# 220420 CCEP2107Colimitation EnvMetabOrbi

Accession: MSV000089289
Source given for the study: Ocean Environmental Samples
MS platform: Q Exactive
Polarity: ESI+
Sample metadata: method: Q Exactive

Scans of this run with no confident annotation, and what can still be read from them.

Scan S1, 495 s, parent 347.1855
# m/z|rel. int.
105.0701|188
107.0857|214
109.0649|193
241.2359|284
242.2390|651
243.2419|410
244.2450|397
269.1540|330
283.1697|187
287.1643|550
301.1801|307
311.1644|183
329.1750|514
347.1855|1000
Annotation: The ion is C20H27O5+. A better scan would help confirm this. Confidence 0.98.
Assigned peaks: m/z 105.0701 C8H9+ | m/z 107.0857 C8H11+ | m/z 109.0649 C7H9O+ | m/z 269.1540 C18H21O2+ | m/z 283.1697 C19H23O2+ | m/z 287.1643 C18H23O3+ | m/z 301.1801 C19H25O3+ | m/z 311.1644 C20H23O3+ | m/z 329.1750 C20H25O4+ | m/z 347.1855 precursor

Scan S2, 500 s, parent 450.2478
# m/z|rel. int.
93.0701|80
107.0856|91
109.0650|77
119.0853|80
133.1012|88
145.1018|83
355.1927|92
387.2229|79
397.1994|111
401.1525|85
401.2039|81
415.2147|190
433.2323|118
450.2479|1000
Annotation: C24H36NO7+; most likely C24H32O7 as [M+NH4]+. No structure assigned. A better scan would help confirm this. Confidence 0.88.
Assigned peaks: m/z 93.0701 C7H9+ | m/z 107.0856 C8H11+ | m/z 109.0650 C7H9O+ | m/z 119.0853 C9H11+ | m/z 133.1012 C10H13+ | m/z 145.1018 C11H13+ | m/z 450.2479 precursor

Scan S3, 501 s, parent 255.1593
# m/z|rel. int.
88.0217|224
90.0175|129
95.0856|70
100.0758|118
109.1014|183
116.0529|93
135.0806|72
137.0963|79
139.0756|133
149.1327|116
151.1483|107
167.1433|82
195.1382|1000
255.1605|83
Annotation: C14H23O4+; most likely C14H22O4 as [M+H]+. No structure assigned. Confidence 0.86.
Assigned peaks: m/z 95.0856 C7H11+ | m/z 109.1014 C8H13+ | m/z 135.0806 C9H11O+ | m/z 137.0963 C9H13O+ | m/z 139.0756 C8H11O2+ | m/z 149.1327 C11H17+ | m/z 151.1483 C11H19+ | m/z 167.1433 C11H19O+ | m/z 195.1382 C12H19O2+ | m/z 255.1605 precursor

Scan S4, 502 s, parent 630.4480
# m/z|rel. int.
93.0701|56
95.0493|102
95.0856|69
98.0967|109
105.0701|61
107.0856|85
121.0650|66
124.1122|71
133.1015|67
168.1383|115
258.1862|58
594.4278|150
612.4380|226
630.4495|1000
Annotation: Best ion formula, uncertain: C36H60N3O6+. Confidence 0.63.
Assigned peaks: m/z 93.0701 C7H9+ | m/z 95.0493 C6H7O+ | m/z 95.0856 C7H11+ | m/z 98.0967 C6H12N+ | m/z 105.0701 C8H9+ | m/z 107.0856 C8H11+ | m/z 121.0650 C8H9O+ | m/z 124.1122 C8H14N+ | m/z 133.1015 C10H13+ | m/z 168.1383 C10H18NO+ | m/z 258.1862 C17H24NO+ | m/z 594.4278 C36H56N3O4+ | m/z 612.4380 C36H58N3O5+ | m/z 630.4495 precursor

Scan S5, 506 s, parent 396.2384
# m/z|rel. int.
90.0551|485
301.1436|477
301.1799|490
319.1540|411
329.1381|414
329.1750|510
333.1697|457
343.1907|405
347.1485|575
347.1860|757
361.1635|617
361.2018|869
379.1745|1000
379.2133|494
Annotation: The ion is C21H34NO6+. Confidence 1.00.
Assigned peaks: m/z 301.1436 C18H21O4+ | m/z 301.1799 C19H25O3+ | m/z 319.1540 C18H23O5+ | m/z 329.1750 C20H25O4+ | m/z 333.1697 C19H25O5+ | m/z 343.1907 C21H27O4+ | m/z 347.1860 C20H27O5+ | m/z 361.2018 C21H29O5+

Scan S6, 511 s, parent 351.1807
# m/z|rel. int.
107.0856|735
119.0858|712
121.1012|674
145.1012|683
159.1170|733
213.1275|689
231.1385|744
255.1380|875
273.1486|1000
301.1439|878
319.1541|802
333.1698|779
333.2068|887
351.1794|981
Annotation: C19H27O6+; most likely C19H26O6 as [M+H]+. No structure assigned. Confidence 0.73.
Assigned peaks: m/z 107.0856 C8H11+ | m/z 119.0858 C9H11+ | m/z 121.1012 C9H13+ | m/z 145.1012 C11H13+ | m/z 159.1170 C12H15+ | m/z 213.1275 C15H17O+ | m/z 231.1385 C15H19O2+ | m/z 255.1380 C17H19O2+ | m/z 273.1486 C17H21O3+ | m/z 301.1439 C18H21O4+ | m/z 319.1541 C18H23O5+ | m/z 333.1698 C19H25O5+ | m/z 351.1794 precursor

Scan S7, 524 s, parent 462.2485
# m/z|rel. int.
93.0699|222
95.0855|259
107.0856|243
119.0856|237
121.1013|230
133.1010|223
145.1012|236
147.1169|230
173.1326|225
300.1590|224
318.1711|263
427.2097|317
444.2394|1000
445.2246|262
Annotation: Fragments with one fitting formula: 173.1326 C13H17+, 147.1169 C11H15+, 145.1012 C11H13+, 133.1010 C10H13+, 121.1013 C9H13+, 119.0856 C9H11+, 107.0856 C8H11+, 95.0855 C7H11+, 93.0699 C7H9+. Formula: undetermined. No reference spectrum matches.

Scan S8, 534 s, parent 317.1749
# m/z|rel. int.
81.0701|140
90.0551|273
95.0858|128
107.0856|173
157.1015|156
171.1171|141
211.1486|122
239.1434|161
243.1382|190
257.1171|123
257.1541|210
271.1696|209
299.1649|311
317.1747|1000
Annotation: C19H25O4+; most likely C19H24O4 as [M+H]+. No structure assigned. Confidence 0.72.
Assigned peaks: m/z 81.0701 C6H9+ | m/z 95.0858 C7H11+ | m/z 107.0856 C8H11+ | m/z 157.1015 C12H13+ | m/z 171.1171 C13H15+ | m/z 211.1486 C16H19+ | m/z 239.1434 C17H19O+ | m/z 243.1382 C16H19O2+ | m/z 257.1171 C16H17O3+ | m/z 257.1541 C17H21O2+ | m/z 271.1696 C18H23O2+ | m/z 299.1649 C19H23O3+ | m/z 317.1747 precursor

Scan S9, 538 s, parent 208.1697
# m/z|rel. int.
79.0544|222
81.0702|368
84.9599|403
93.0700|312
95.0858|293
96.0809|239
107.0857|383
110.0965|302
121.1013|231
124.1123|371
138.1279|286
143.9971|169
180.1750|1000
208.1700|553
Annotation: Best ion formula, uncertain: C13H22NO+. Confidence 0.58.
Assigned peaks: m/z 79.0544 C6H7+ | m/z 81.0702 C6H9+ | m/z 93.0700 C7H9+ | m/z 95.0858 C7H11+ | m/z 96.0809 C6H10N+ | m/z 107.0857 C8H11+ | m/z 110.0965 C7H12N+ | m/z 121.1013 C9H13+ | m/z 124.1123 C8H14N+ | m/z 138.1279 C9H16N+ | m/z 180.1750 C12H22N+ | m/z 208.1700 precursor

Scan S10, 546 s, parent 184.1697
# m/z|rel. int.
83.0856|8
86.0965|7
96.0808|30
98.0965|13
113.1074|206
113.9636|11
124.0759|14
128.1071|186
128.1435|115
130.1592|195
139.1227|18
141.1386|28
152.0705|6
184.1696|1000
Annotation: C11H22NO+; most likely C11H21NO as [M+H]+. No structure assigned. Confidence 0.92.
Ranked candidates for C11H21NO [M+H]+: N,N-dibutylprop-2-enamide, C=CC(=O)N(CCCC)CCCC (0.13) | something else (0.87)
Assigned peaks: m/z 96.0808 C6H10N+ | m/z 98.0965 C6H12N+ | m/z 128.1071 C7H14NO+ | m/z 128.1435 C8H18N+ | m/z 130.1592 C8H20N+ | m/z 184.1696 precursor

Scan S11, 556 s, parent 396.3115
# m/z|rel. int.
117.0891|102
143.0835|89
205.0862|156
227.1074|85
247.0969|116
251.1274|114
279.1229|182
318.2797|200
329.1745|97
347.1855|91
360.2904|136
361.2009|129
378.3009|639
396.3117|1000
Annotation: The ion is C23H42NO4+.

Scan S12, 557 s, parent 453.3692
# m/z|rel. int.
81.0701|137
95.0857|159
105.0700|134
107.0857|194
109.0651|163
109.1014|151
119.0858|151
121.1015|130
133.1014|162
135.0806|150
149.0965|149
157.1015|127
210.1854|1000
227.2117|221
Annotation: Best ion formula, uncertain: C26H49N2O4+. A better scan would help confirm this. Confidence 0.83.
Assigned peaks: m/z 81.0701 C6H9+ | m/z 95.0857 C7H11+ | m/z 105.0700 C8H9+ | m/z 107.0857 C8H11+ | m/z 109.0651 C7H9O+ | m/z 109.1014 C8H13+ | m/z 119.0858 C9H11+ | m/z 121.1015 C9H13+ | m/z 133.1014 C10H13+ | m/z 135.0806 C9H11O+ | m/z 149.0965 C10H13O+ | m/z 157.1015 C12H13+ | m/z 210.1854 C13H24NO+ | m/z 227.2117 C13H27N2O+

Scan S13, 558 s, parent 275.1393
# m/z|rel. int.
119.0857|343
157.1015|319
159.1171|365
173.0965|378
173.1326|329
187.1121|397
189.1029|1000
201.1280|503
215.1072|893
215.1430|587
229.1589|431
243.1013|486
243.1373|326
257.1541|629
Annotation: Fragments with one fitting formula: 173.1326 C13H17+, 159.1171 C12H15+, 157.1015 C12H13+, 119.0857 C9H11+. Formula: undetermined. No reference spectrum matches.

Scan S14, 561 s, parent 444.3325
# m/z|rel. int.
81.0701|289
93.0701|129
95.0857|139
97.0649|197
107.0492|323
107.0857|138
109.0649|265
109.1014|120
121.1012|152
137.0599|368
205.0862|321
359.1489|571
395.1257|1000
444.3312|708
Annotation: The ion is C24H46NO6+. A better scan would help confirm this. Confidence 0.96.
Assigned peaks: m/z 81.0701 C6H9+ | m/z 93.0701 C7H9+ | m/z 95.0857 C7H11+ | m/z 97.0649 C6H9O+ | m/z 107.0492 C7H7O+ | m/z 107.0857 C8H11+ | m/z 109.0649 C7H9O+ | m/z 109.1014 C8H13+ | m/z 121.1012 C9H13+ | m/z 137.0599 C8H9O2+ | m/z 205.0862 C12H13O3+ | m/z 444.3312 precursor

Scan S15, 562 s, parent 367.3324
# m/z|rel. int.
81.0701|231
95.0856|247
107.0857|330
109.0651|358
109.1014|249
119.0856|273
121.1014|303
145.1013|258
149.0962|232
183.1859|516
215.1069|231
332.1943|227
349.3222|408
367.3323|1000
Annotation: The ion is C22H43N2O2+. A better scan would help confirm this. Confidence 0.94.
Assigned peaks: m/z 81.0701 C6H9+ | m/z 95.0856 C7H11+ | m/z 107.0857 C8H11+ | m/z 109.0651 C7H9O+ | m/z 109.1014 C8H13+ | m/z 119.0856 C9H11+ | m/z 121.1014 C9H13+ | m/z 145.1013 C11H13+ | m/z 149.0962 C10H13O+ | m/z 183.1859 C11H23N2+ | m/z 349.3222 C22H41N2O+ | m/z 367.3323 precursor

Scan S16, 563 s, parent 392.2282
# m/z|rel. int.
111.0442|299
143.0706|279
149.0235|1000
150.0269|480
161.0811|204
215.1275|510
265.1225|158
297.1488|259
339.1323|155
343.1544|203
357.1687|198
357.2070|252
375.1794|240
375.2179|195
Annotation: C18H34NO8+; most likely C18H30O8 as [M+NH4]+. No structure assigned. A better scan would help confirm this. Confidence 0.92.
Ranked candidates for C18H30O8 [M+NH4]+: COC(=O)CCCCC(=O)OCCCCOC(=O)CCCCC(=O)OC (0.21) | something else (0.79)
Assigned peaks: m/z 111.0442 C6H7O2+ | m/z 143.0706 C7H11O3+ | m/z 149.0235 C8H5O3+ | m/z 161.0811 C7H13O4+ | m/z 215.1275 C11H19O4+

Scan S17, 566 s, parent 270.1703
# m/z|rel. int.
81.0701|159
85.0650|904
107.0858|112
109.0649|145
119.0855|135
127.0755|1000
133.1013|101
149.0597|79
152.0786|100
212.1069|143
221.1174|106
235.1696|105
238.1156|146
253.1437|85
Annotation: Ranked ion formulas (unconfirmed): C14H24NO4+ 0.75. Assuming C14H24NO4+: fragment formulas: 253.1437 C14H21O4+, 221.1174 C13H17O3+, 133.1013 C10H13+, 127.0755 C7H11O2+, 119.0855 C9H11+, 109.0649 C7H9O+, 107.0858 C8H11+, 85.0650 C5H9O+, 81.0701 C6H9+. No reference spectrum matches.

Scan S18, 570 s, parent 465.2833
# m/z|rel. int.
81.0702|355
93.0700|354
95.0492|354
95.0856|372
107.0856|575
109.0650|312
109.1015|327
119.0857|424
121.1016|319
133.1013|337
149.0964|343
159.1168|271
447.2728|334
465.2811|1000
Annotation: C24H42NaO7+; most likely C24H42O7 as [M+Na]+. No structure assigned. A better scan would help confirm this. Confidence 0.91.
Assigned peaks: m/z 81.0702 C6H9+ | m/z 93.0700 C7H9+ | m/z 95.0492 C6H7O+ | m/z 95.0856 C7H11+ | m/z 107.0856 C8H11+ | m/z 109.0650 C7H9O+ | m/z 109.1015 C8H13+ | m/z 119.0857 C9H11+ | m/z 121.1016 C9H13+ | m/z 133.1013 C10H13+ | m/z 149.0964 C10H13O+ | m/z 159.1168 C12H15+ | m/z 447.2728 C24H40NaO6+ | m/z 465.2811 precursor

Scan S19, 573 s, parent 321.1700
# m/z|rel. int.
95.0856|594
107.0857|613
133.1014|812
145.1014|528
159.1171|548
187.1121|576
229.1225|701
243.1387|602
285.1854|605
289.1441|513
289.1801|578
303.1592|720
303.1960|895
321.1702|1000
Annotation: The ion is C18H25O5+. Confidence 1.00.
Assigned peaks: m/z 95.0856 C7H11+ | m/z 107.0857 C8H11+ | m/z 133.1014 C10H13+ | m/z 145.1014 C11H13+ | m/z 159.1171 C12H15+ | m/z 187.1121 C13H15O+ | m/z 229.1225 C15H17O2+ | m/z 243.1387 C16H19O2+ | m/z 289.1441 C17H21O4+ | m/z 303.1592 C18H23O4+ | m/z 321.1702 precursor

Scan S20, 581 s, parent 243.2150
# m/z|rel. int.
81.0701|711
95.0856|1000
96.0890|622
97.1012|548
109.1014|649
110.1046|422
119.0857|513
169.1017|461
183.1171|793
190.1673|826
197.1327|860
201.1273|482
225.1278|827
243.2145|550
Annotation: The ion is C14H28NO2+. The selected precursor is its M+1 isotope peak.

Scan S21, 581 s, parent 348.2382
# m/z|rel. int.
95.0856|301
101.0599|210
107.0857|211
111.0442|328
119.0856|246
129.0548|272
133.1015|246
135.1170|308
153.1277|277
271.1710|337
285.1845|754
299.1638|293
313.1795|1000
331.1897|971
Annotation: C17H34NO6+; most likely C17H30O6 as [M+NH4]+. No structure assigned. Confidence 0.87.
Assigned peaks: m/z 95.0856 C7H11+ | m/z 101.0599 C5H9O2+ | m/z 107.0857 C8H11+ | m/z 111.0442 C6H7O2+ | m/z 119.0856 C9H11+ | m/z 129.0548 C6H9O3+ | m/z 133.1015 C10H13+ | m/z 135.1170 C10H15+ | m/z 153.1277 C10H17O+

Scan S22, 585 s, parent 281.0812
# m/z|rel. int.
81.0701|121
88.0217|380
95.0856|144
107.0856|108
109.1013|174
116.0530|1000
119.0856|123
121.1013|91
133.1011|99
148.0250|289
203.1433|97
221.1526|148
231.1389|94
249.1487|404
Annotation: C10H21N2OS3+; most likely C10H20N2OS3 as [M+H]+. No structure assigned. A better scan would help confirm this. Confidence 0.89.
Ranked candidates for C10H20N2OS3 [M+H]+: S-(diethylcarbamothioylsulfanyl) N,N-diethylcarbamothioate, CCN(CC)C(=O)SSC(=S)N(CC)CC (0.22) | something else (0.78)
Assigned peaks: m/z 81.0701 C6H9+ | m/z 88.0217 C3H6NS+ | m/z 95.0856 C7H11+ | m/z 107.0856 C8H11+ | m/z 109.1013 C8H13+ | m/z 116.0530 C5H10NS+ | m/z 119.0856 C9H11+ | m/z 121.1013 C9H13+ | m/z 133.1011 C10H13+ | m/z 148.0250 C5H10NS2+

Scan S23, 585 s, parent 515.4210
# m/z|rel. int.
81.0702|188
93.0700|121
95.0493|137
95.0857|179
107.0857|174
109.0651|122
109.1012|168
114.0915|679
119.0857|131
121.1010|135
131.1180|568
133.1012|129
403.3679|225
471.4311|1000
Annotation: C32H55N2O3+; most likely C32H54N2O3 as [M+H]+. No structure assigned. Confidence 0.86.
Assigned peaks: m/z 81.0702 C6H9+ | m/z 93.0700 C7H9+ | m/z 95.0493 C6H7O+ | m/z 95.0857 C7H11+ | m/z 107.0857 C8H11+ | m/z 109.0651 C7H9O+ | m/z 109.1012 C8H13+ | m/z 114.0915 C6H12NO+ | m/z 119.0857 C9H11+ | m/z 121.1010 C9H13+ | m/z 131.1180 C6H15N2O+ | m/z 133.1012 C10H13+ | m/z 403.3679 C26H47N2O+ | m/z 471.4311 C31H55N2O+

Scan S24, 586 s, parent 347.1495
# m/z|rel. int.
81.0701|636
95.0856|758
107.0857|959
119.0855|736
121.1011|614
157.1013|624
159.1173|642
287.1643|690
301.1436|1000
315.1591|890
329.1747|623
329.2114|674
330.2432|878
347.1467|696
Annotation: C19H23O6+; most likely C19H22O6 as [M+H]+. No structure assigned. Confidence 0.82.
Assigned peaks: m/z 81.0701 C6H9+ | m/z 95.0856 C7H11+ | m/z 107.0857 C8H11+ | m/z 119.0855 C9H11+ | m/z 121.1011 C9H13+ | m/z 157.1013 C12H13+ | m/z 159.1173 C12H15+ | m/z 301.1436 C18H21O4+ | m/z 347.1467 precursor

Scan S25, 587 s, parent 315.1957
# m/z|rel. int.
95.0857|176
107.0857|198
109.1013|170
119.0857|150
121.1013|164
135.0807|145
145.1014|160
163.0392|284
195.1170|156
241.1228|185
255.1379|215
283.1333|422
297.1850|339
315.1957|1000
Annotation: The ion is C20H27O3+. Confidence 1.00.
Assigned peaks: m/z 95.0857 C7H11+ | m/z 107.0857 C8H11+ | m/z 109.1013 C8H13+ | m/z 119.0857 C9H11+ | m/z 121.1013 C9H13+ | m/z 135.0807 C9H11O+ | m/z 145.1014 C11H13+ | m/z 163.0392 C9H7O3+ | m/z 195.1170 C15H15+ | m/z 241.1228 C16H17O2+ | m/z 255.1379 C17H19O2+ | m/z 297.1850 C20H25O2+ | m/z 315.1957 precursor

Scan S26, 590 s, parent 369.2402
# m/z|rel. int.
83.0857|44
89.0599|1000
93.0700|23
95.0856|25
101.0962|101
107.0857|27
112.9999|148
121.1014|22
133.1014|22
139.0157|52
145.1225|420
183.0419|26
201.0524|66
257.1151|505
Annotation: Fragments with one fitting formula: 145.1225 C8H17O2+, 101.0962 C6H13O+, 89.0599 C4H9O2+. Often a marker: 89.0599 (polyethylene glycol unit); isomers are possible. Ranked ion formulas (unconfirmed): C17H38O6P+ 0.31; C22H34NaO3+ 0.27. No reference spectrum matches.

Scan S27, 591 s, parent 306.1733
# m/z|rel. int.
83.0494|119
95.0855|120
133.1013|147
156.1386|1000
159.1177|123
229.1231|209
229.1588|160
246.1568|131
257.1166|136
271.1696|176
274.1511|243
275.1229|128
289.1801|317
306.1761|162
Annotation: Fragments with one fitting formula: 156.1386 C9H18NO+, 133.1013 C10H13+, 95.0855 C7H11+, 83.0494 C5H7O+. Formula: undetermined. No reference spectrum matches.

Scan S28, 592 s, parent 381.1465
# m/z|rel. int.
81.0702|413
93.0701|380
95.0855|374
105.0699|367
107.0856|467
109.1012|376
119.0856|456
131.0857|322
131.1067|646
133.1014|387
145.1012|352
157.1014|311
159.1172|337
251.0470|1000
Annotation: Fragments with one fitting formula: 159.1172 C12H15+, 157.1014 C12H13+, 145.1012 C11H13+, 133.1014 C10H13+, 131.1067 C7H15O2+, 131.0857 C10H11+, 119.0856 C9H11+, 109.1012 C8H13+, 107.0856 C8H11+, 105.0699 C8H9+, 95.0855 C7H11+, 93.0701 C7H9+, 81.0702 C6H9+. Ranked ion formulas (unconfirmed): C19H26O6P+ 0.22. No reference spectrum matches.

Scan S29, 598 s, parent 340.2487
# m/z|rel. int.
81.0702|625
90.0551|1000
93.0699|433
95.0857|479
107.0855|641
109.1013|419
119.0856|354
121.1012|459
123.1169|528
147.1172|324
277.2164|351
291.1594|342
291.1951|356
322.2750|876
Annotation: Best ion formula, uncertain: C19H34NO4+. Confidence 0.81.
Assigned peaks: m/z 81.0702 C6H9+ | m/z 90.0551 C3H8NO2+ | m/z 93.0699 C7H9+ | m/z 95.0857 C7H11+ | m/z 107.0855 C8H11+ | m/z 109.1013 C8H13+ | m/z 119.0856 C9H11+ | m/z 121.1012 C9H13+ | m/z 123.1169 C9H15+ | m/z 147.1172 C11H15+ | m/z 277.2164 C18H29O2+ | m/z 291.1951 C18H27O3+
